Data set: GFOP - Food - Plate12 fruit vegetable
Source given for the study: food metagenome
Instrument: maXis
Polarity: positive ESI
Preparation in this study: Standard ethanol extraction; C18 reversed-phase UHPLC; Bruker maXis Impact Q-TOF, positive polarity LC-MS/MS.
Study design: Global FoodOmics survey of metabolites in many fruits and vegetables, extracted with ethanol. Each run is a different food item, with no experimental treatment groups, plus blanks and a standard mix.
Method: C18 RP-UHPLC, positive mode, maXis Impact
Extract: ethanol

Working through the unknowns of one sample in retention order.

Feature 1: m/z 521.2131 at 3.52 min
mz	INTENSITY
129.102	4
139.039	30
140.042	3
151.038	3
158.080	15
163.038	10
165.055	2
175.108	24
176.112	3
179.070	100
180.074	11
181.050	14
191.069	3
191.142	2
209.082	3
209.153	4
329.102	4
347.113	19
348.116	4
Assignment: By mass alone: 139.039 C7H7O3+. Ranked ion formulas (unconfirmed): C25H33N2O10+ (score 0.15, explains 94%).

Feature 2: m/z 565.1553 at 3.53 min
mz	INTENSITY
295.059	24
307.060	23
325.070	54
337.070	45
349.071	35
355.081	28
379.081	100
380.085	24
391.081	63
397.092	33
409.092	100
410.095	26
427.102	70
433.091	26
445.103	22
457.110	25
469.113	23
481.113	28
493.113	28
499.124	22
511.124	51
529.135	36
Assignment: The ion is C26H29O14+.
Peak formulas, by exact mass: 529.135 C26H25O12+ (loss of 2 H2O) | 511.124 C26H23O11+ (loss of 3 H2O) | 499.124 C25H23O11+ (loss of CH6O3) | 493.113 C26H21O10+ (loss of H8O4) | 481.113 C25H21O10+ (loss of CH8O4) | 469.113 C24H21O10+ (loss of C2H8O4) | 457.110 C23H21O10+ (loss of C3H8O4) | 433.091 C24H17O8+ (loss of C2H12O6) | 427.102 C22H19O9+ (loss of C4H10O5) | 397.092 C21H17O8+ (loss of C5H12O6) | 355.081 C19H15O7+ | 337.070 C19H13O6+ | 325.070 C18H13O6+ | 307.060 C18H11O5+ | 295.059 C17H11O5+

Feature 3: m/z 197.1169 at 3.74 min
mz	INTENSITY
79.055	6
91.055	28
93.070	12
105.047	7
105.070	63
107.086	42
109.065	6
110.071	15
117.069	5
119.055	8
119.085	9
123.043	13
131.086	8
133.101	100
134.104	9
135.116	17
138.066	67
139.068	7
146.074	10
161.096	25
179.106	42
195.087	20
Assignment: Likely Loliolide, CC1(C)CC(O)CC2(C)OC(=O)C=C12 (C11H16O3, [M+H]+).
Peak formulas, by exact mass: 179.106 C11H15O2+ (loss of H2O) | 161.096 C11H13O+ (loss of 2 H2O) | 135.116 C10H15+ (loss of CH2O3) | 133.101 C10H13+ (loss of CH2O2 + H2O) | 131.086 C10H11+ (loss of CH6O3) | 123.043 C7H7O2+ (loss of C4H10O) | 119.085 C9H11+ (loss of C2H6O3) | 117.069 C9H9+ (loss of C2H8O3) | 109.065 C7H9O+ (loss of C4H8O2) | 107.086 C8H11+ (loss of C3H6O3) | 105.070 C8H9+ (loss of C3H8O3) | 93.070 C7H9+ (loss of C4H8O3) | 91.055 C7H7+ (loss of C4H10O3)
Possible structures for C11H16O3 [M+H]+ (probability): Loliolide, CC1(C)CC(O)CC2(C)OC(=O)C=C12, p=87% | other, p=13%

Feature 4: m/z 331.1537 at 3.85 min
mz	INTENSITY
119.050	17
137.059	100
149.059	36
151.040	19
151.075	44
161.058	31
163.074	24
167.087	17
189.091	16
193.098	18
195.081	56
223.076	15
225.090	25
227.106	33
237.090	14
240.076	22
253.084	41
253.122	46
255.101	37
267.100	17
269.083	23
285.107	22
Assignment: Best ion formula, uncertain: C19H23O5+. This spectrum alone may not be enough to confirm it.
Peak formulas, by exact mass: 267.100 C17H15O3+ (loss of C2H8O2) | 255.101 C16H15O3+ (loss of C3H8O2) | 253.122 C17H17O2+ (loss of C2H6O3) | 237.090 C16H13O2+ (loss of C3H10O3) | 227.106 C15H15O2+ (loss of C4H8O3) | 225.090 C15H13O2+ (loss of C4H10O3) | 189.091 C12H13O2+ (loss of C7H10O3) | 161.058 C10H9O2+ (loss of C9H14O3) | 151.075 C9H11O2+ (loss of C10H12O3) | 149.059 C9H9O2+ (loss of C10H14O3) | 137.059 C8H9O2+ (loss of C11H14O3) | 119.050 C8H7O+

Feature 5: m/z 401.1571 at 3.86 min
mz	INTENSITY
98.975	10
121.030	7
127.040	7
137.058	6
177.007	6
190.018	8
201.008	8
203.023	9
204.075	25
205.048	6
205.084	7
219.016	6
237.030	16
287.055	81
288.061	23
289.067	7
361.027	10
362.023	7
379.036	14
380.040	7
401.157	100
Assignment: Best ion formula, uncertain: C20H26NaO7+.

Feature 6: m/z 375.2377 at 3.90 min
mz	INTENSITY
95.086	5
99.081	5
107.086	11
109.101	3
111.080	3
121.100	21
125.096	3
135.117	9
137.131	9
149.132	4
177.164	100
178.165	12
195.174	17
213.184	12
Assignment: Tentatively Tsangane L 3-glucoside, CC1=C(CCC(C)O)C(C)(C)CC(OC2OC(CO)C(O)C(O)C2O)C1 or a related isomer (C19H34O7, [M+H]+). Class: Prenol lipids.
Peak formulas, by exact mass: 213.184 C13H25O2+ (loss of C6H10O5) | 195.174 C13H23O+ (loss of C6H12O6) | 177.164 C13H21+ (loss of C6H14O7) | 137.131 C10H17+ | 135.117 C10H15+ | 121.100 C9H13+ | 107.086 C8H11+ | 95.086 C7H11+
Possible structures for C19H34O7 [M+H]+ (probability): Tsangane L 3-glucoside, CC1=C(CCC(C)O)C(C)(C)CC(OC2OC(CO)C(O)C(O)C2O)C1, p=34% | CC1=C(CCC(C)OC2OC(CO)C(O)C(O)C2O)C(C)(C)CC(O)C1, p=12% | other, p=54%

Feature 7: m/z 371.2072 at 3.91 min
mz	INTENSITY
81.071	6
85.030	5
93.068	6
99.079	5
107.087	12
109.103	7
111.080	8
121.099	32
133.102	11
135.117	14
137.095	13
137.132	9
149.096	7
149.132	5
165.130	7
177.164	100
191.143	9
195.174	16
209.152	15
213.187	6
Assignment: By mass alone: 149.096 C10H13O+, 137.132 C10H17+, 135.117 C10H15+, 111.080 C7H11O+.

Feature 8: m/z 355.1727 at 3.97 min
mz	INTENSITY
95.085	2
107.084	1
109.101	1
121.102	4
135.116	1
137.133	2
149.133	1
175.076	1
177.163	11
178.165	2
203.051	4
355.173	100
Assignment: By mass alone: 137.133 C10H17+, 135.116 C10H15+, 121.102 C9H13+, 109.101 C8H13+, 95.085 C7H11+. Ranked ion formulas (unconfirmed): C16H28NaO7+ (score 0.47, explains 78%).

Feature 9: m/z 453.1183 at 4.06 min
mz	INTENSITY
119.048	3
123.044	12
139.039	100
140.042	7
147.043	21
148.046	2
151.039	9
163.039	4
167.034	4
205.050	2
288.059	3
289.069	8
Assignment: Tentatively Epigallocatechin 3-O-p-coumarate, O=C(C=Cc1ccc(O)cc1)OC1Cc2c(O)cc(O)cc2OC1c1cc(O)c(O)c(O)c1 or a related isomer (C24H20O9, [M+H]+).
Peak formulas, by exact mass: 289.069 C15H13O6+ (loss of C9H8O3) | 167.034 C8H7O4+ | 151.039 C8H7O3+ | 147.043 C9H7O2+ | 139.039 C7H7O3+ | 123.044 C7H7O2+
Possible structures for C24H20O9 [M+H]+ (probability): Epigallocatechin 3-O-p-coumarate, O=C(C=Cc1ccc(O)cc1)OC1Cc2c(O)cc(O)cc2OC1c1cc(O)c(O)c(O)c1, p=38% | other, p=62%

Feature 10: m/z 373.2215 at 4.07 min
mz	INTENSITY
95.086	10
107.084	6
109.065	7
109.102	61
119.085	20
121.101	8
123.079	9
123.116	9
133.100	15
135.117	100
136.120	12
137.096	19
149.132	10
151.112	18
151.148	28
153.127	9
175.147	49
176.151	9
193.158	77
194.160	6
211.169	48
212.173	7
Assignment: C19H33O7+; most likely C19H32O7 as [M+H]+. No structure assigned. Class: Fatty Acyls.
Peak formulas, by exact mass: 211.169 C13H23O2+ (loss of C6H10O5) | 193.158 C13H21O+ (loss of C6H12O6) | 175.147 C13H19+ (loss of C6H14O7) | 153.127 C10H17O+ | 151.148 C11H19+ | 151.112 C10H15O+ | 149.132 C11H17+ | 137.096 C9H13O+ | 135.117 C10H15+ | 133.100 C10H13+ | 123.116 C9H15+ | 121.101 C9H13+ | 119.085 C9H11+ | 109.102 C8H13+ | 109.065 C7H9O+ | 95.086 C7H11+
Possible structures for C19H32O7 [M+H]+ (probability): CC1=CC(=O)CC(C)(C)C1CCC(C)OC1OC(CO)C(O)C(O)C1O, p=12% | other, p=88%

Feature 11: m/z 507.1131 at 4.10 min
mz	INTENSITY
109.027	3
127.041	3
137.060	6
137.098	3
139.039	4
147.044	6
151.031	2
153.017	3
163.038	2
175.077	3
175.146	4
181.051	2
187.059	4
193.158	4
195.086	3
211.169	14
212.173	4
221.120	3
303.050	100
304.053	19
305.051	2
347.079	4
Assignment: Tentatively Quercetin-3-O-glucosyl-6''-acetate, CC(=O)OCC1OC(Oc2c(-c3ccc(O)c(O)c3)oc3cc(O)cc(O)c3c2=O)C(O)C(O)C1O or a related isomer (C23H22O13, [M+H]+). Class: Flavonoids.
Peak formulas, by exact mass: 303.050 C15H11O7+ | 147.044 C9H7O2+ | 139.039 C7H7O3+

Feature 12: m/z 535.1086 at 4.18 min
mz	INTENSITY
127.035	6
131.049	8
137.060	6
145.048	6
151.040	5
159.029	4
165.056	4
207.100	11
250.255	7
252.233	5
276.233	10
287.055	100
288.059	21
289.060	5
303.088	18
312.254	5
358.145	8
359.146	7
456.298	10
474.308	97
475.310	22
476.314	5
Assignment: C24H23O14+; most likely C24H22O14 as [M+H]+. No structure assigned.

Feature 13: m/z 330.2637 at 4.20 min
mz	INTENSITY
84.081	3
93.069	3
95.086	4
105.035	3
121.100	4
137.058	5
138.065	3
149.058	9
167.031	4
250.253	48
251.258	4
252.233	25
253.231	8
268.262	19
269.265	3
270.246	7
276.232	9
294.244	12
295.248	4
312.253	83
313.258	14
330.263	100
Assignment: Best ion formula, uncertain: C18H36NO4+. This spectrum alone may not be enough to confirm it.
Peak formulas, by exact mass: 330.263 C18H36NO4+ precursor | 312.253 C18H34NO3+ (loss of H2O) | 276.232 C18H30NO+ (loss of 3 H2O) | 268.262 C17H34NO+ (loss of CH2O3) | 250.253 C17H32N+ (loss of CH4O4) | 95.086 C7H11+

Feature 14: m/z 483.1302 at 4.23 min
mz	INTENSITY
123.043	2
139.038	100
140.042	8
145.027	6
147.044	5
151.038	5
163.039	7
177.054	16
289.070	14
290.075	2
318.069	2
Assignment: Tentatively Epigallocatechin-3-O-ferulate, COc1cc(C=CC(=O)OC2Cc3c(O)cc(O)cc3OC2c2cc(O)c(O)c(O)c2)ccc1O or a related isomer (C25H22O10, [M+H]+).
Peak formulas, by exact mass: 289.070 C15H13O6+ (loss of C10H10O4) | 177.054 C10H9O3+ | 163.039 C9H7O3+ | 151.038 C8H7O3+ | 147.044 C9H7O2+ | 139.038 C7H7O3+
Possible structures for C25H22O10 [M+H]+ (probability): Epigallocatechin-3-O-ferulate, COc1cc(C=CC(=O)OC2Cc3c(O)cc(O)cc3OC2c2cc(O)c(O)c(O)c2)ccc1O, p=36% | other, p=64%

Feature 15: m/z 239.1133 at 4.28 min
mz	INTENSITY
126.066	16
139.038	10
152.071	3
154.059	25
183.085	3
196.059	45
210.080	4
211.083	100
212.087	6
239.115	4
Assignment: [M+H]+ of C10H14N4O3; best candidate, uncertain: 8-Ethoxycaffeine, CCOc1nc2c(c(=O)n(C)c(=O)n2C)n1C. Class: Imidazopyrimidines.
Peak formulas, by exact mass: 239.115 C10H15N4O3+ precursor | 211.083 C8H11N4O3+ (loss of C2H4) | 196.059 C7H8N4O3+• | 139.038 C7H7O3+ (loss of C3H8N4) | 126.066 C5H8N3O+ (loss of C5H7NO2)
Possible structures for C10H14N4O3 [M+H]+ (probability): 8-Ethoxycaffeine, CCOc1nc2c(c(=O)n(C)c(=O)n2C)n1C, p=69% | other, p=31%

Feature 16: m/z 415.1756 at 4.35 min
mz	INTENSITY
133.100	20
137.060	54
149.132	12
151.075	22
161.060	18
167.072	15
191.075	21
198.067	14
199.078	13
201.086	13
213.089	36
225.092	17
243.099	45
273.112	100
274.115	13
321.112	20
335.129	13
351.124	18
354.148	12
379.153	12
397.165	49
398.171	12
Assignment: C23H27O7+; most likely C23H26O7 as [M+H]+. No structure assigned.
Peak formulas, by exact mass: 397.165 C23H25O6+ (loss of H2O) | 379.153 C23H23O5+ (loss of 2 H2O) | 351.124 C21H19O5+ (loss of C2H8O2) | 335.129 C21H19O4+ (loss of C2H8O3) | 321.112 C20H17O4+ (loss of C3H10O3) | 273.112 C16H17O4+ (loss of C7H10O3) | 198.067 C13H10O2+• | 161.060 C10H9O2+ | 151.075 C9H11O2+ | 149.132 C11H17+ | 137.060 C8H9O2+ | 133.100 C10H13+

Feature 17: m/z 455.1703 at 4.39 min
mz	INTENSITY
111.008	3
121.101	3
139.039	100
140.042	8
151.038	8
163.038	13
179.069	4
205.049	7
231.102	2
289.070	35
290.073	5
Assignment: Best ion formula, uncertain: C25H27O8+.
Peak formulas, by exact mass: 289.070 C15H13O6+ (loss of C10H14O2) | 205.049 C11H9O4+ | 163.038 C9H7O3+ | 151.038 C8H7O3+ | 139.039 C7H7O3+

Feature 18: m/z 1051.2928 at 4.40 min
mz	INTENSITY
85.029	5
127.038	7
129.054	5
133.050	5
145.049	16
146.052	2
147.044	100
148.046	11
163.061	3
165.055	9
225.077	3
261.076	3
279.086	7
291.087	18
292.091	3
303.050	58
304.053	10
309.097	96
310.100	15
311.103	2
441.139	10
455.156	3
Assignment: C47H55O27+; most likely C47H54O27 as [M+H]+. No structure assigned.
Peak formulas, by exact mass: 441.139 C20H25O11+ | 309.097 C15H17O7+ | 303.050 C15H11O7+ | 291.087 C15H15O6+ | 279.086 C14H15O6+ | 165.055 C9H9O3+ | 147.044 C9H7O2+ | 145.049 C6H9O4+ | 133.050 C5H9O4+ | 129.054 C6H9O3+ | 127.038 C6H7O3+ | 85.029 C4H5O2+
Possible structures for C47H54O27 [M+H]+ (probability): Camelliquercetiside A, CC1OC(OCC2OC(Oc3c(-c4ccc(O)c(O)c4)oc4cc(O)cc(O)c4c3=O)C(OC(=O)C=Cc3ccc(O)cc3)C(OC3OCC(O)C(O)C3O)C2O)C(O)C(OC2OC(CO)C(O)C(O)C2O)C1O, p=11% | other, p=89%

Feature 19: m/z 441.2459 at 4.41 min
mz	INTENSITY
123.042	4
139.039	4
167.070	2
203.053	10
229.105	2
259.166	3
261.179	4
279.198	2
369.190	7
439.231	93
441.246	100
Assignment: C21H38NaO8+; most likely C21H38O8 as [M+Na]+. No structure assigned.

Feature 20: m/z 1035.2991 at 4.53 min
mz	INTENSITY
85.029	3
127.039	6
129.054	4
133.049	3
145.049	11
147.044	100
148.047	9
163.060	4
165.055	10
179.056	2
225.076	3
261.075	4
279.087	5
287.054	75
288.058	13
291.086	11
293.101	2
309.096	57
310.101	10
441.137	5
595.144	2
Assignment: Tentatively CC1OC(OCC2OC(Oc3c(-c4ccc(O)cc4)oc4cc(O)cc(O)c4c3=O)C(OC(=O)C=Cc3ccc(O)cc3)C(OC3OCC(O)C(O)C3O)C2O)C(O)C(OC2OC(CO)C(O)C(O)C2O)C1O or a related isomer (C47H54O26, [M+H]+). Class: Flavonoids.
Peak formulas, by exact mass: 441.137 C20H25O11+ | 309.096 C15H17O7+ | 291.086 C15H15O6+ | 287.054 C15H11O6+ | 279.087 C14H15O6+ | 147.044 C9H7O2+ | 145.049 C6H9O4+ | 127.039 C6H7O3+
Possible structures for C47H54O26 [M+H]+ (probability): CC1OC(OCC2OC(Oc3c(-c4ccc(O)cc4)oc4cc(O)cc(O)c4c3=O)C(OC(=O)C=Cc3ccc(O)cc3)C(OC3OCC(O)C(O)C3O)C2O)C(O)C(OC2OC(CO)C(O)C(O)C2O)C1O, p=40% | CC1OC(OCC2OC(Oc3c(-c4ccc(O)cc4)oc4cc(O)cc(O)c4c3=O)C(OC(=O)C=Cc3ccc(O)cc3)C(OC3OC(CO)C(O)C(O)C3O)C2O)C(O)C(OC2OCC(O)C(O)C2O)C1O (in silico), p=4% | other, p=56%

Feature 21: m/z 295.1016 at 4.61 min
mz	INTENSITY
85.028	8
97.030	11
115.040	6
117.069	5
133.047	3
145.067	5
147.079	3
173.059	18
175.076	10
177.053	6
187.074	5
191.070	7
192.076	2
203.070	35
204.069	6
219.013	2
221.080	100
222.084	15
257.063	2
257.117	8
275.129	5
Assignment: By mass alone: 115.040 C5H7O3+, 85.028 C4H5O2+.

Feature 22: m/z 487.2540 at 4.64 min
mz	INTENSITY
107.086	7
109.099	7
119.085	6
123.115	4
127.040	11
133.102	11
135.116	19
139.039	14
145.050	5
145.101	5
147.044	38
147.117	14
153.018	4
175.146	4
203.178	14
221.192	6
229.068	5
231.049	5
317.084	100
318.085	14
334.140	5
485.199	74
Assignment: By mass alone: 147.117 C11H15+, 139.039 C7H7O3+, 119.085 C9H11+, 107.086 C8H11+.
